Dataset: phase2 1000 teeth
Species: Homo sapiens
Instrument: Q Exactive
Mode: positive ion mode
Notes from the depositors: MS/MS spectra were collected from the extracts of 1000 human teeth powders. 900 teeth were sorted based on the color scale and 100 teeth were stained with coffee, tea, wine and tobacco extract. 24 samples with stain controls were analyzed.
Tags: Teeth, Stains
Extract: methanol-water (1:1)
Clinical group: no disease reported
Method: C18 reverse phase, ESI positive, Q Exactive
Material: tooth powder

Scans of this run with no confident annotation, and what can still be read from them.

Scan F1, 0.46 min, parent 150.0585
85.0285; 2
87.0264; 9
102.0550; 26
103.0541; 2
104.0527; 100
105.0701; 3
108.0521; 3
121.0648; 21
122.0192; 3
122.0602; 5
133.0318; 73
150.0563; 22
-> Neutral losses: NH3 to 133.0318, CH2O2 to 104.0527, CH4S to 102.0550. [M+H]+ of C5H11NO2S, probably Methionine, CSCCC(N)C(=O)O. Class: Carboxylic acids and derivatives. (p = 0.89).
Candidates for C5H11NO2S [M+H]+, with the chance of each: Methionine, CSCCC(N)C(=O)O: 0.89; not listed: 0.11

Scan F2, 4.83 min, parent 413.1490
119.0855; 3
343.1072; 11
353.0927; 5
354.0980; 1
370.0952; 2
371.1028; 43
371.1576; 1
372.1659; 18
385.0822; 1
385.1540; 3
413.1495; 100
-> Neutral losses: C3H6 to 371.1028. Small ions: 119.0855 C9H11+. No formula scored well. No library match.

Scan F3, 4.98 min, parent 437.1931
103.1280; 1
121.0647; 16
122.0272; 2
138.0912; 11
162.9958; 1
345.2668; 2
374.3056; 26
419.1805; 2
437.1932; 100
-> Ion formula C24H30NaO6+; adduct and structure open. This ion alone may not settle the call.

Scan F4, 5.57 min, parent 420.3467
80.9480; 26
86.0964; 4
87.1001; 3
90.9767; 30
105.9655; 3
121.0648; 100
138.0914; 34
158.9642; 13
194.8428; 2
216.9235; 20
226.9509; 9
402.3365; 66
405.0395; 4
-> Neutral losses: H2O to 402.3365. Small ions: 138.0914 C8H12NO+, 121.0648 C8H9O+. Formula candidates: C26H46NO3+, score 0.92. If right, neutral C26H45NO3, [M+H]+. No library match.

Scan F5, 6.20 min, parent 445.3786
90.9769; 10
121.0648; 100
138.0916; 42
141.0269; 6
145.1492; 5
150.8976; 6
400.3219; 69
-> Neutral losses: C2H7N to 400.3219. Ion C28H49N2O2+, likely [M+NH4]+ of C28H45NO2; structure open. Class: Phenols. (p = 0.81)

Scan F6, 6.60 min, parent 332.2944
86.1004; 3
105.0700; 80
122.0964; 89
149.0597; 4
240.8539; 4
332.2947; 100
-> Tentatively phenylethylamide 331, CCCCCCCCCCCCCC(=O)NCCc1ccccc1 or a related isomer (C22H37NO, [M+H]+). (p = 0.53).
Candidates for C22H37NO [M+H]+, with the chance of each: phenylethylamide 331, CCCCCCCCCCCCCC(=O)NCCc1ccccc1: 0.12; not listed: 0.88

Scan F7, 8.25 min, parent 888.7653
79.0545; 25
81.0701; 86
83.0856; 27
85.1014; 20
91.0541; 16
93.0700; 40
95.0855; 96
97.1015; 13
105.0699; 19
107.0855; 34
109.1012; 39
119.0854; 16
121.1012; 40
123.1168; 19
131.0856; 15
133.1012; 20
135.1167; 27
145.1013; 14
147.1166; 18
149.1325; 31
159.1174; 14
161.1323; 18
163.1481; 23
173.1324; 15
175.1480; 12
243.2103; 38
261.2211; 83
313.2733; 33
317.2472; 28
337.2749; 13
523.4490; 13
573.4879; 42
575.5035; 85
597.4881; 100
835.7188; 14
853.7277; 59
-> Neutral losses: H2O + NH3 to 853.7277. Ion formula C55H102NO7+; adduct and structure open. (p = 0.97)

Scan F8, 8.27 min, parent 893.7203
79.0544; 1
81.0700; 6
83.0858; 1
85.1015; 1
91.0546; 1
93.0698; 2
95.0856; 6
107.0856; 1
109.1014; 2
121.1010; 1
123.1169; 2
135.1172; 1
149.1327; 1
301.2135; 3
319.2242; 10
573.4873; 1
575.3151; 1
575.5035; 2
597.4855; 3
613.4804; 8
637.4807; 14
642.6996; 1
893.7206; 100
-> Best ion formula, uncertain: C55H98NaO7+.
